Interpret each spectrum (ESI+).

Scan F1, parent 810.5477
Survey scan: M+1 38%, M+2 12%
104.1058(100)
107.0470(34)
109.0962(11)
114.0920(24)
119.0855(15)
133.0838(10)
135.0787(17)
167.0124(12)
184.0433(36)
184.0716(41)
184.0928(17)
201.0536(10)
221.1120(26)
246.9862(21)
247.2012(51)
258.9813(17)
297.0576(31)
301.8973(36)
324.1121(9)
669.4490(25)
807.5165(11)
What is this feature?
Low-mass fragments fit 119.0855 C9H11+, 104.1058 C5H14NO+. Often a marker: 104.1058 (choline); isomers are possible. Retention 9.2 min. Energy setting: 62.

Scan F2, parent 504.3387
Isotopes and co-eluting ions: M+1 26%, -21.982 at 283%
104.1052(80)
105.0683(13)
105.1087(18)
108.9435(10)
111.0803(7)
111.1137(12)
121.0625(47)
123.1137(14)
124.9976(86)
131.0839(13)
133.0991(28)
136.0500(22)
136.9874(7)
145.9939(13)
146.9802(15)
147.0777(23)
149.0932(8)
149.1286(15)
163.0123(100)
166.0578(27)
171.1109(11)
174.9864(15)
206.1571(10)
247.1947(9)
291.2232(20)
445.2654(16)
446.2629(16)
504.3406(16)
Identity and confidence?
Tentative composition C26H51NO6P+. This ion alone may not settle the call. Retention 9.2 min. Energy setting: 38.

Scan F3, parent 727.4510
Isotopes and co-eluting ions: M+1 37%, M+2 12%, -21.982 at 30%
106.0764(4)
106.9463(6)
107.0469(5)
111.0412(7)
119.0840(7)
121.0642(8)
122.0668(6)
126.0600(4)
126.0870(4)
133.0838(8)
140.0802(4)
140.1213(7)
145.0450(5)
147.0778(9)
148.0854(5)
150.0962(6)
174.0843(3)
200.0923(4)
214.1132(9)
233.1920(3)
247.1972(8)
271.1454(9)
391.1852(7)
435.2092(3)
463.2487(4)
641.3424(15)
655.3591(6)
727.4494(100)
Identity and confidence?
Tentative composition C37H68NaO12+. This ion alone may not settle the call. Retention 9.2 min. Energy setting: 56.
Annotated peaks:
- m/z 727.4494 C37H68NaO12+ (precursor)
- m/z 655.3591 C32H56NaO12+ loss of C5H12
- m/z 641.3424 C31H54NaO12+ loss of C6H14
- m/z 271.1454 C21H19+
- m/z 147.0778 C8H12NaO+
- m/z 145.0450 C4H10NaO4+
- m/z 121.0642 C8H9O+
- m/z 119.0840 C9H11+
- m/z 111.0412 C4H8NaO2+
- m/z 106.0764 C8H10+•

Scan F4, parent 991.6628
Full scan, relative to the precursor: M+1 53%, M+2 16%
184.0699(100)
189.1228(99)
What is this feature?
Tentative composition C48H101N2O14P2+. This ion alone may not settle the call. Retention 9.3 min. Energy setting: 77.

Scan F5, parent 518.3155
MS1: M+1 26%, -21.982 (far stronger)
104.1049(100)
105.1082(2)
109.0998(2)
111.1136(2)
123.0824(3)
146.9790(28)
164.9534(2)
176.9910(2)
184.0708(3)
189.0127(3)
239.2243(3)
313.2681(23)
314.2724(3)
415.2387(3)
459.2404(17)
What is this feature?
Composition C24H50NNaO7P+; not identified further. This scan alone may not settle the call. Some main peaks are unassigned, so the spectrum may be mixed. Retention 9.3 min. Energy setting: 39.

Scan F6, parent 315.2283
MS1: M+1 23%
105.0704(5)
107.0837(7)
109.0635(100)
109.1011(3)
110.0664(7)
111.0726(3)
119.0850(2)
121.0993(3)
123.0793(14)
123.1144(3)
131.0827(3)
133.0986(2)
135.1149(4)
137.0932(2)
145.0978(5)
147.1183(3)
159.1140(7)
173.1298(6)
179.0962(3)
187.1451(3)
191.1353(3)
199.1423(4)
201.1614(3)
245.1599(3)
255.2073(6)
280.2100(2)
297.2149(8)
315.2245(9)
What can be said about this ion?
Tentatively progesterone, CC(=O)C1CCC2C3CCC4=CC(=O)CCC4(C)C3CCC12C (C21H30O2, [M+H]+). Class: Steroids and steroid derivatives. Retention 9.3 min. Energy setting: 23.
Structure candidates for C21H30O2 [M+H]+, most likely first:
- 58% progesterone, CC(=O)C1CCC2C3CCC4=CC(=O)CCC4(C)C3CCC12C
- 8% C=C1CCC(O)CC1=CC=C1CCCC2(C)C(C(C)=O)CCC12
- 7% CC(=O)C1CCC2C1CCC1(C)C2CCC2=CC(=O)CCC21C
- 4% CC(C)C12CCC3C(CCC4=CC(=O)CCC43C)C1CCC2=O
- 23% something else
Annotated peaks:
- m/z 255.2073 C19H27+ loss of C2H4O2
- m/z 123.0793 C8H11O+ loss of C13H20O
- m/z 109.0635 C7H9O+
- m/z 107.0837 C8H11+

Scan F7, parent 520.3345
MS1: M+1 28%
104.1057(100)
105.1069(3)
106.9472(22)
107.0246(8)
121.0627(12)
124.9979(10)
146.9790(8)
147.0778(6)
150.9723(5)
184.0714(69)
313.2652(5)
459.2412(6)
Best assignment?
C26H51NO7P+; most likely C26H50NO7P as [M+H]+. No structure assigned. Class: Glycerophospholipids. Retention 9.3 min. Energy setting: 39.
Annotated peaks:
- m/z 184.0714 C5H15NO4P+
- m/z 124.9979 C2H6O4P+
- m/z 104.1057 C5H14NO+

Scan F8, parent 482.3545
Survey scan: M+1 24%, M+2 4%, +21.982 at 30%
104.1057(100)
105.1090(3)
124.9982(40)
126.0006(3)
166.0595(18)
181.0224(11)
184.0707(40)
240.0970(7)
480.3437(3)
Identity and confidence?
Probably LPC O-16:0, C24H52NO6P, as [M+H]+. Retention 9.3 min. Energy setting: 36.
Annotated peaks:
- m/z 240.0970 C8H19NO5P+
- m/z 184.0707 C5H15NO4P+
- m/z 124.9982 C2H6O4P+
- m/z 104.1057 C5H14NO+

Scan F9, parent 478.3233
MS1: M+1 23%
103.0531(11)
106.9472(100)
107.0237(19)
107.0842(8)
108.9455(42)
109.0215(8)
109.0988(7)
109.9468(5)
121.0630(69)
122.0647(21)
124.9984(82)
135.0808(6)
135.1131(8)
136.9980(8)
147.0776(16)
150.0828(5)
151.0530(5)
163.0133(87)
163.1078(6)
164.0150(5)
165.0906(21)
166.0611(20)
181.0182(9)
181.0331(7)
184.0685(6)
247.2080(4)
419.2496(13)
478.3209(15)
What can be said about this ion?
Composition C24H49NO6P+; not identified further. Class: Glycerophospholipids. This scan alone may not settle the call. Retention 9.3 min. Energy setting: 35.8.
Annotated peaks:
- m/z 478.3209 C24H49NO6P+ (precursor)
- m/z 166.0611 C5H13NO3P+
- m/z 165.0906 C10H13O2+
- m/z 163.0133 C5H8O4P+
- m/z 151.0530 C12H7+
- m/z 136.9980 C3H6O4P+
- m/z 124.9984 C2H6O4P+
- m/z 121.0630 C8H9O+
- m/z 107.0842 C8H11+
- m/z 103.0531 C8H7+

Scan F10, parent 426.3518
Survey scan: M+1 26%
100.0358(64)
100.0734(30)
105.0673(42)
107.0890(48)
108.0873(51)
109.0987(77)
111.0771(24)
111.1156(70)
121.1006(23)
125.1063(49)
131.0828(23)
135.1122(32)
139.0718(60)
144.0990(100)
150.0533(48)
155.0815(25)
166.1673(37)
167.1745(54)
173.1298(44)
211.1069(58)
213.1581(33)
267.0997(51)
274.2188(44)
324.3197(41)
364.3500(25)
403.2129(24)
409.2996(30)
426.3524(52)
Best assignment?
Tentative composition C25H48NO4+. This scan alone may not settle the call. Some main peaks are unassigned, so the spectrum may be mixed. Retention 9.3 min. Energy setting: 32.

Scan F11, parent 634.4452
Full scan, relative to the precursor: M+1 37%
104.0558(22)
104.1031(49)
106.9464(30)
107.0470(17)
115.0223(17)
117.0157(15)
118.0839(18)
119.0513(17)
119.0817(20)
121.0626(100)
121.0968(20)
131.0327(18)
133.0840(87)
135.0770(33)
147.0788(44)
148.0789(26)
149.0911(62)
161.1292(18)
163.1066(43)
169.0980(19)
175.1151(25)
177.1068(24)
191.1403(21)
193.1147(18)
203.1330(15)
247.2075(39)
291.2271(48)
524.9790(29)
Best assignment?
Composition C33H64NO10+; not identified further. This scan alone may not settle the call. Some main peaks are unassigned, so the spectrum may be mixed. Retention 9.4 min. Energy setting: 48.

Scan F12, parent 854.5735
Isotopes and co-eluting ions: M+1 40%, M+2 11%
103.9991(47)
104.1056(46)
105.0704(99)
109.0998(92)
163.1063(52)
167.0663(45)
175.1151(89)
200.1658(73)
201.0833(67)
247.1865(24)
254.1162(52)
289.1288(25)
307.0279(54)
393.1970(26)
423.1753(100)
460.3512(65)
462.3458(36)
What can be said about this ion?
Low-mass fragments fit 163.1063 C6H15N2O3+, 109.0998 C8H13+, 104.1056 C5H14NO+. Often a marker: 104.1056 (choline); isomers are possible. Retention 9.4 min. Energy setting: 65.9.

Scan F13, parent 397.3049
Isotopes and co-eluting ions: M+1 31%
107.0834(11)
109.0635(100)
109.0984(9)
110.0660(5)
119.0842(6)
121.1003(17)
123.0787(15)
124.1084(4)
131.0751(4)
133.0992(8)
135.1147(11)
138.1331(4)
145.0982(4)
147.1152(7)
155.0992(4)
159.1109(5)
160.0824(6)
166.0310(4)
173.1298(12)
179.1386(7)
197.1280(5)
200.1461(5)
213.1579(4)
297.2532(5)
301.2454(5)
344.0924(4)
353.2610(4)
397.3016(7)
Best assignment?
C27H41O2+; most likely C27H40O2 as [M+H]+. No structure assigned. Class: Steroids and steroid derivatives. This scan alone may not settle the call. Retention 9.4 min. Energy setting: 29.
Annotated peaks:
- m/z 147.1152 C11H15+
- m/z 133.0992 C10H13+
- m/z 123.0787 C8H11O+
- m/z 121.1003 C9H13+
- m/z 119.0842 C9H11+
- m/z 109.0635 C7H9O+

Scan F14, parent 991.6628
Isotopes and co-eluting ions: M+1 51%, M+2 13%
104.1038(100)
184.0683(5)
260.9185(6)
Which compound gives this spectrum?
Tentative composition C48H101N2O14P2+. This ion alone may not settle the call. Some main peaks are unassigned, so the spectrum may be mixed. Retention 9.4 min. Energy setting: 77.

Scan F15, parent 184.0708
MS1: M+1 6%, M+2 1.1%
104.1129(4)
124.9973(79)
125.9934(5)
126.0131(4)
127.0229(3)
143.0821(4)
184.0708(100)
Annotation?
Composition C5H15NO4P+; not identified further. This scan alone may not settle the call. Retention 9.5 min. Energy setting: 12.

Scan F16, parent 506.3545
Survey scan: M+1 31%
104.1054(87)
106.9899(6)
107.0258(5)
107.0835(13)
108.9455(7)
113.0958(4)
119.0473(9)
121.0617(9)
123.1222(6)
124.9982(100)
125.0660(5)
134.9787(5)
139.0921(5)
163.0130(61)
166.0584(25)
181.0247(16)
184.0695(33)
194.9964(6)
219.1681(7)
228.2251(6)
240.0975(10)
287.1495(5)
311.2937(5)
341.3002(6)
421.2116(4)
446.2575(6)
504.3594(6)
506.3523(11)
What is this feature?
Tentative composition C26H53NO6P+. This scan alone may not settle the call. Retention 9.5 min. Energy setting: 38.
Annotated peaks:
- m/z 506.3523 C26H53NO6P+ (precursor)
- m/z 341.3002 C21H41O3+ loss of C5H12NO3P
- m/z 311.2937 C20H39O2+ loss of C6H14NO4P
- m/z 240.0975 C8H19NO5P+
- m/z 181.0247 C5H10O5P+
- m/z 124.9982 C2H6O4P+
- m/z 119.0473 C8H7O+
- m/z 113.0958 C7H13O+
- m/z 104.1054 C5H14NO+

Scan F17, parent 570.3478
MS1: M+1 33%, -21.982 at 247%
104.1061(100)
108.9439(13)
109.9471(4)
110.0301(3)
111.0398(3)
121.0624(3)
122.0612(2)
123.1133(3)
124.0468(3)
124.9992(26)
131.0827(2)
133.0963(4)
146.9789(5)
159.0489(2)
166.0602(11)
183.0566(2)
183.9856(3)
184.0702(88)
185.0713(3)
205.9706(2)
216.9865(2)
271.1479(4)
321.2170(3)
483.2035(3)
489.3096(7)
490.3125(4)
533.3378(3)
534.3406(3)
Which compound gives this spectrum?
Tentative composition C30H53NO7P+. Retention 9.5 min. Energy setting: 43.
Annotated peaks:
- m/z 489.3096 C29H46O4P+ loss of CH7NO3
- m/z 166.0602 C9H10O3+•
- m/z 124.9992 C2H6O4P+
- m/z 104.1061 C5H14NO+

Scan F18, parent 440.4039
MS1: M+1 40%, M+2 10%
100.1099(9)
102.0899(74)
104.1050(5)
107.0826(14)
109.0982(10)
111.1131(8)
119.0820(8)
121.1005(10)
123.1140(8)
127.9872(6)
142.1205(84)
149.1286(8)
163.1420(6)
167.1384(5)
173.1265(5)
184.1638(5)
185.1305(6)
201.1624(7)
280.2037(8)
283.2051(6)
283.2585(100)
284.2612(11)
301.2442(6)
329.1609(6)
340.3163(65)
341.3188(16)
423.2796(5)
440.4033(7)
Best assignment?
Tentative composition C27H54NO3+. This scan alone may not settle the call. Some main peaks are unassigned, so the spectrum may be mixed. Retention 9.5 min. Energy setting: 33.

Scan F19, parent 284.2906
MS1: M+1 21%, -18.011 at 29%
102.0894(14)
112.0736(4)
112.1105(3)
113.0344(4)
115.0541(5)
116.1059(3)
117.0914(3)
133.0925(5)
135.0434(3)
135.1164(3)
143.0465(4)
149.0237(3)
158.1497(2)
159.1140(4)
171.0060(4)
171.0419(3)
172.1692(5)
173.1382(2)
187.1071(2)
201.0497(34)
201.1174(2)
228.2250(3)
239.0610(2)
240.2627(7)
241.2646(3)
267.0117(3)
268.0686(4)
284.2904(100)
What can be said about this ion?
Not annotated. Retention 9.6 min. Energy setting: 20.

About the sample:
Sample origin: Homo sapiens
MS platform: Agilent 6550 QTOF
Material: follicular fluid
Method: RPLC positive mode
This injection: sample source: Follicular fluid; fertility status: Control
Data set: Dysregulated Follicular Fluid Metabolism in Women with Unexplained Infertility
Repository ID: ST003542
